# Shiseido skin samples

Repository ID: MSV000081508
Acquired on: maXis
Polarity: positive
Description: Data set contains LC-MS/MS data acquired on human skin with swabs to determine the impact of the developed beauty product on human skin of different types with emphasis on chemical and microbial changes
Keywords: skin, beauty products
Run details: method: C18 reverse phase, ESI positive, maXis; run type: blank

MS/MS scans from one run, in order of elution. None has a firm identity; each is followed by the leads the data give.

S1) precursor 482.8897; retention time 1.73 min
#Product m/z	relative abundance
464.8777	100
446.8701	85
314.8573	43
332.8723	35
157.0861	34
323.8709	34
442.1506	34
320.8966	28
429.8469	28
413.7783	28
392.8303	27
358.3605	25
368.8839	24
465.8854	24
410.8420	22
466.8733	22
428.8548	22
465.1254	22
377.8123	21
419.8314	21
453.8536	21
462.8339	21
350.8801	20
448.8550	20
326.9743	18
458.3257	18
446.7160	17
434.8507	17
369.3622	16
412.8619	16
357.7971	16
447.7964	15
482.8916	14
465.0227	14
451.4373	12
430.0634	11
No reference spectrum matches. Formula: undetermined. Neutral losses: H2O to 464.8777, 2 H2O to 446.8701, 3 H2O to 428.8548.

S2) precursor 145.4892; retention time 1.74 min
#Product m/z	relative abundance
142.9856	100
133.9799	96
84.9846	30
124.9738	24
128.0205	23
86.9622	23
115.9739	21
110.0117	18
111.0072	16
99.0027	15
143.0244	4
Likely inorganic or metal-containing ion. Confidence 0.80.

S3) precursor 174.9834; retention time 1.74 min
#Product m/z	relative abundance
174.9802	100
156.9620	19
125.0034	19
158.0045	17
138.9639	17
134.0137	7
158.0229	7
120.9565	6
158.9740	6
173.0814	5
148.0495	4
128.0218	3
Likely inorganic or metal-containing ion. A better scan would help confirm this. Confidence 0.74.

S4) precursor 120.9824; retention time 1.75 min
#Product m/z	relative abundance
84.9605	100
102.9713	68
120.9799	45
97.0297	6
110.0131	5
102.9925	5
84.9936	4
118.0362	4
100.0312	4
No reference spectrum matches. Formula: undetermined. Neutral losses: H2O to 102.9713, 2 H2O to 84.9605.

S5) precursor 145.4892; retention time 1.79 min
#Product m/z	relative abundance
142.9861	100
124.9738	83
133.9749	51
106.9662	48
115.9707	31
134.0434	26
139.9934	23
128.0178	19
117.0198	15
Likely inorganic or metal-containing ion. Confidence 0.80.

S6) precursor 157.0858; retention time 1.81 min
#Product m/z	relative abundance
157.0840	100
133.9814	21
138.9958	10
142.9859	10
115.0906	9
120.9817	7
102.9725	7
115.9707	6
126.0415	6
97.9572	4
Likely inorganic or metal-containing ion. A better scan would help confirm this. Confidence 0.60.

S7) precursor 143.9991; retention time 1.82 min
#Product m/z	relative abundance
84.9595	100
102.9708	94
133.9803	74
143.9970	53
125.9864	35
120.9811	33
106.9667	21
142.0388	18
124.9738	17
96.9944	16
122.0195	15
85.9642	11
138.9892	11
Likely inorganic or metal-containing ion. Confidence 0.80.

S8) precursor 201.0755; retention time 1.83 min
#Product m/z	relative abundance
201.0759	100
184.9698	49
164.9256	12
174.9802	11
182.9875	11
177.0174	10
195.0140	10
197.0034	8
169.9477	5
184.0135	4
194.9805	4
Likely inorganic or metal-containing ion. A better scan would help confirm this. Confidence 0.78.
